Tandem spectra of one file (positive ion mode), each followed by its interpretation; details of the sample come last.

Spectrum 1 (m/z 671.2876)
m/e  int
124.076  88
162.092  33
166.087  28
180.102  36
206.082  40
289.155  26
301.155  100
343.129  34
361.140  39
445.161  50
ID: Small ions: 124.076 C7H10NO+. Observed at 212 s.

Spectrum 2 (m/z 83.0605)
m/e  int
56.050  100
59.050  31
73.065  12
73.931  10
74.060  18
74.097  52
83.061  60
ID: [M+H]+ of C4H6N2; best candidate, uncertain: Fomepizole, Cc1cn[nH]c1. Observed at 212 s.

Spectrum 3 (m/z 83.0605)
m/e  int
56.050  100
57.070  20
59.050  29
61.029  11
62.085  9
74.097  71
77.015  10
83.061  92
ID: [M+H]+ of C4H6N2; best candidate, uncertain: Fomepizole, Cc1cn[nH]c1. Observed at 191 s.

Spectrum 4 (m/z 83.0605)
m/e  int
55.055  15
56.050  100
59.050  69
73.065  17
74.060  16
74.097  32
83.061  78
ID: [M+H]+ of C4H6N2; best candidate, uncertain: Fomepizole, Cc1cn[nH]c1. Observed at 180 s.

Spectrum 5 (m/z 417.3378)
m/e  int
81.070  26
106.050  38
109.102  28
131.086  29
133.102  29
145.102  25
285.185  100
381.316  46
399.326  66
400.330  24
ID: Ion C27H45O3+, likely [M+H-2H2O]+ of C27H48O5; structure open. Class: Steroids and steroid derivatives. Confidence 0.86. Observed at 225 s.
Peak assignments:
  399.326: C27H43O2+ (H2O lost)
  381.316: C27H41O+ (2 H2O lost)
  145.102: C11H13+
  133.102: C10H13+
  131.086: C10H11+
  109.102: C8H13+
  81.070: C6H9+
Candidates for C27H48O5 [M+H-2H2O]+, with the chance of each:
  CC(CO)CC(O)CC(C)C1CCC2C3C(O)CC4CC(O)CCC4(C)C3CC(O)C12C 0.06
  Latimerol, CC(CCCC(CO)CO)C1CCC2C3C(O)CC4CC(O)CCC4(C)C3CC(O)C12C 0.05
  5beta-Bufol, CC(CCCC(C)(O)CO)C1CCC2C3C(O)CC4CC(O)CCC4(C)C3CC(O)C12C 0.04
  none of these 0.85

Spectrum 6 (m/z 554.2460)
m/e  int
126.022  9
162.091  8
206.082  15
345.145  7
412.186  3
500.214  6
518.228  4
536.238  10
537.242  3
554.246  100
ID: Mass differences fit 3 H2O to 500.214. Observed at 205 s.

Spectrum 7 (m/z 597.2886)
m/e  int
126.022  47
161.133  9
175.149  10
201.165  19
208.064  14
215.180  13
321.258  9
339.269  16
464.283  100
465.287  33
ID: Composition C26H49N2O9S2+; not identified further. Observed at 238 s.

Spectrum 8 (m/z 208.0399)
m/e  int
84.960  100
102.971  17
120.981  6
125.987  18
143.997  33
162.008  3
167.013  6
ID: Probably not a sample metabolite as such: calcium adduct ion, CaC7H10N3O2+. Confidence 0.80. Observed at 244 s.

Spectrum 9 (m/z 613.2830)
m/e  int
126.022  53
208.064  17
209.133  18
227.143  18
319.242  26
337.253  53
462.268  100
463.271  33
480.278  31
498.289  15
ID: Composition C26H49N2O10S2+; not identified further. Observed at 227 s.

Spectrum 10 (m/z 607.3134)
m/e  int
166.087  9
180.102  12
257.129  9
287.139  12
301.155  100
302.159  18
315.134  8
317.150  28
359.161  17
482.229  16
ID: Ion C33H43N4O7+, likely [M+H]+ of C33H42N4O7; structure open. Class: Tetrapyrroles and derivatives. Confidence 0.71. Observed at 200 s.
Peak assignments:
  482.229: C26H32N3O6+
  359.161: C19H23N2O5+
  317.150: C17H21N2O4+
  315.134: C17H19N2O4+
  301.155: C17H21N2O3+
  287.139: C16H19N2O3+
  257.129: C15H17N2O2+
  180.102: C10H14NO2+
  166.087: C9H12NO2+

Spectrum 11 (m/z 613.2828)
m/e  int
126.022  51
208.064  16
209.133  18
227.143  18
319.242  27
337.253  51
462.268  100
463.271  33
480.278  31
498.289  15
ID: Composition C26H49N2O10S2+; not identified further. Class: Steroids and steroid derivatives. Confidence 0.99. Observed at 185 s.
Peak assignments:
  227.143: C16H19O+
  208.064: C7H14NO4S+
  126.022: C2H8NO3S+

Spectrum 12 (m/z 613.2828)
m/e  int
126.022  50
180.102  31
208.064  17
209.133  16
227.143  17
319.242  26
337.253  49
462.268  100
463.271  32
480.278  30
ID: Composition C26H49N2O10S2+; not identified further. Class: Steroids and steroid derivatives. Confidence 0.99. Observed at 216 s.
Peak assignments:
  227.143: C16H19O+
  208.064: C7H14NO4S+
  180.102: C10H14NO2+
  126.022: C2H8NO3S+

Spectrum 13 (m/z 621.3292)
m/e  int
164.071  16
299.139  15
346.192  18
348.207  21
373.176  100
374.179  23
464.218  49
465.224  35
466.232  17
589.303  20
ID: Best ion formula, uncertain: C34H45N4O7+. Confidence 0.74. Observed at 203 s.
Peak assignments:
  589.303: C33H41N4O6+ (CH4O lost)
  464.218: C26H30N3O5+
  373.176: C20H25N2O5+
  348.207: C22H26N3O+
  346.192: C22H24N3O+
  299.139: C17H19N2O3+
  164.071: C9H10NO2+

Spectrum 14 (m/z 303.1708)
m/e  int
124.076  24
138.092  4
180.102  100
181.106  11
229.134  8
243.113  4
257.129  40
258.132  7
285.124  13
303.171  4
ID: Best ion formula, uncertain: C17H23N2O3+. Confidence 0.75. Observed at 185 s.
Peak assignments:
  303.171: C17H23N2O3+ (precursor)
  257.129: C15H17N2O2+ (C2H6O lost)
  243.113: C14H15N2O2+ (C3H8O lost)
  229.134: C14H17N2O+ (C3H6O2 lost)
  180.102: C10H14NO2+
  138.092: C8H12NO+
  124.076: C7H10NO+

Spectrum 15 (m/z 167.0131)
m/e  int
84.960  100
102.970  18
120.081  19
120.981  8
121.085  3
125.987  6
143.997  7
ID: Probably not a sample metabolite as such: calcium adduct ion, CaC5H7N2O2+. Confidence 0.86. Observed at 213 s.

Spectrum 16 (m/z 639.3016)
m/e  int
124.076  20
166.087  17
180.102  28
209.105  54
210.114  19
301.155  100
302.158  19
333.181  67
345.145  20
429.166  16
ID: Small ions: 124.076 C7H10NO+. Observed at 211 s.

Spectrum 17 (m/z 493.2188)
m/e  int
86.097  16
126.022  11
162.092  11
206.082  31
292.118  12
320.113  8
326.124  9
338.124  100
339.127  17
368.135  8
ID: Small ions: 86.097 C5H12N+. Observed at 185 s.

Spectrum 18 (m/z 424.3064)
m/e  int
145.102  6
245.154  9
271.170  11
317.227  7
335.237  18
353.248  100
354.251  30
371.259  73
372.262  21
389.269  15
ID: Likely 3-Dehydrocholic acid, CC(CCC(=O)O)C1CCC2C3C(O)CC4CC(=O)CCC4(C)C3CC(O)C12C or a close isomer (C24H38O5, [M+NH4]+). Class: Steroids and steroid derivatives. Confidence 0.85. Observed at 246 s.
Peak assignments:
  389.269: C24H37O4+ (H2O + NH3 lost)
  371.259: C24H35O3+ (2 H2O + NH3 lost)
  353.248: C24H33O2+ (H9NO3 lost)
  335.237: C24H31O+ (H11NO4 lost)
  145.102: C11H13+
Candidates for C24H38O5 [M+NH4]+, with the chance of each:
  3-Dehydrocholic acid, CC(CCC(=O)O)C1CCC2C3C(O)CC4CC(=O)CCC4(C)C3CC(O)C12C 0.38
  none of these 0.62

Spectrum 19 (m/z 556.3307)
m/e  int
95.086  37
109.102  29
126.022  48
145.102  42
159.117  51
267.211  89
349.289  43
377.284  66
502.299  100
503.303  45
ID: Ion C29H50NO7S+, likely [M+H]+ of C29H49NO7S; structure open. Class: Steroids and steroid derivatives. Confidence 0.86. Observed at 238 s.
Peak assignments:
  502.299: C29H44NO4S+ (3 H2O lost)
  377.284: C27H37O+
  349.289: C26H37+
  267.211: C20H27+
  159.117: C12H15+
  145.102: C11H13+
  126.022: C2H8NO3S+
  109.102: C8H13+
  95.086: C7H11+

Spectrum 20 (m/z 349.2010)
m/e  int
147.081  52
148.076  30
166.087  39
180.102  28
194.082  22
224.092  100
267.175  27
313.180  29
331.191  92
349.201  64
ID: Composition C20H29O5+; not identified further. A better scan would help confirm this. Observed at 182 s.

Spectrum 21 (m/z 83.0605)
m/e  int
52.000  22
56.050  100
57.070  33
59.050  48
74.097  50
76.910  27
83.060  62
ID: [M+H]+ of C4H6N2; best candidate, uncertain: Fomepizole, Cc1cn[nH]c1. Much of the strong signal is not assigned to this ion. Observed at 234 s.

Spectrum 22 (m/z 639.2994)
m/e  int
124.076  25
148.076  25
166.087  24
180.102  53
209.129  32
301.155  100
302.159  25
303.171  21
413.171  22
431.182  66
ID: Small ions: 124.076 C7H10NO+. Observed at 230 s.

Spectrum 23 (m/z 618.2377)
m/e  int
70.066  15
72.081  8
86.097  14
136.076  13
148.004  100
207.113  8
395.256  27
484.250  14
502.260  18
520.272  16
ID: Tentatively 3-Sulfocholyltaurine, CC(CCC(=O)NCCS(=O)(=O)O)C1CCC2C3C(O)CC4CC(OS(=O)(=O)O)CCC4(C)C3CC(O)C12C or a related isomer (C26H45NO10S2, [M+Na]+). Class: Steroids and steroid derivatives. Confidence 0.51. Observed at 197 s.
Peak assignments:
  520.272: C26H43NNaO6S+ (H2O4S lost)
  148.004: C2H7NNaO3S+
  136.076: C8H10NO+
  86.097: C5H12N+
  72.081: C4H10N+
  70.066: C4H8N+
Candidates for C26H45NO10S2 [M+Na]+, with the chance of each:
  3-Sulfocholyltaurine, CC(CCC(=O)NCCS(=O)(=O)O)C1CCC2C3C(O)CC4CC(OS(=O)(=O)O)CCC4(C)C3CC(O)C12C 0.14
  CC(CCC(=O)NCCS(=O)(=O)O)C1CCC2C3C(OS(=O)(=O)O)CC4CC(O)CCC4(C)C3CC(O)C12C 0.04
  none of these 0.82

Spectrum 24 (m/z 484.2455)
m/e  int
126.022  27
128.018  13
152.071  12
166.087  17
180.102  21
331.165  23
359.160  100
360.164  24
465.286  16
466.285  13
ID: Ion C26H34N3O6+, likely [M+H]+ of C26H33N3O6; structure open. Class: Tetrapyrroles and derivatives. A better scan would help confirm this. Confidence 0.86. Observed at 214 s.
Peak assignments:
  359.160: C19H23N2O5+
  331.165: C18H23N2O4+
  180.102: C10H14NO2+
  166.087: C9H12NO2+
  152.071: C8H10NO2+

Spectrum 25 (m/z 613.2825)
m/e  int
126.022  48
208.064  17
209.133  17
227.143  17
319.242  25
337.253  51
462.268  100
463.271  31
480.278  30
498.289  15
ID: Composition C26H49N2O10S2+; not identified further. Class: Steroids and steroid derivatives. Confidence 0.99. Observed at 206 s.
Peak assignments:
  227.143: C16H19O+
  208.064: C7H14NO4S+
  126.022: C2H8NO3S+

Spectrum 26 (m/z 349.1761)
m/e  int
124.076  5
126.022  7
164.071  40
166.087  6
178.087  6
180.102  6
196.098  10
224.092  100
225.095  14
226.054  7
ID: Small ions: 124.076 C7H10NO+. Candidate ion formulas, none certain: C18H25N2O5+ (score 0.27, explains 70%). Observed at 186 s.

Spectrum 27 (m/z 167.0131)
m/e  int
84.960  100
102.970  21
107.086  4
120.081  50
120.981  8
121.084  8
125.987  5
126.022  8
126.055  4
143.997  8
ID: Probably not a sample metabolite as such: calcium adduct ion, CaC5H7N2O2+. A better scan would help confirm this. Confidence 0.84. Observed at 189 s.

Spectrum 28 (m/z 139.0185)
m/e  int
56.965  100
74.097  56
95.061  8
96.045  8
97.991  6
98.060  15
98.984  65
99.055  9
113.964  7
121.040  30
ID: No annotation. Observed at 243 s.

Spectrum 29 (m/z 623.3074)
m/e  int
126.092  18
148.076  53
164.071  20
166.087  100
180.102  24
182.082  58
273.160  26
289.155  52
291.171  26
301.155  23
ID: Ion C33H43N4O8+, likely [M+H]+ of C33H42N4O8; structure open. Class: Tetrapyrroles and derivatives. Confidence 0.79. Observed at 217 s.
Peak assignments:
  301.155: C17H21N2O3+
  291.171: C16H23N2O3+
  289.155: C16H21N2O3+
  273.160: C16H21N2O2+
  182.082: C9H12NO3+
  180.102: C10H14NO2+
  166.087: C9H12NO2+
  164.071: C9H10NO2+
  148.076: C9H10NO+
  126.092: C7H12NO+

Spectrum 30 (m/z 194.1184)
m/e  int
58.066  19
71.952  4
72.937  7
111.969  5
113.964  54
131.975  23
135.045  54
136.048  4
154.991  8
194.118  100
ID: Ion C11H16NO2+, likely [M+H]+ of C11H15NO2; structure open. Observed at 243 s.

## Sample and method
Sample origin: Mus musculus
MS platform: Q-Exactive
Sample: material: feces
Study: assorted dataset
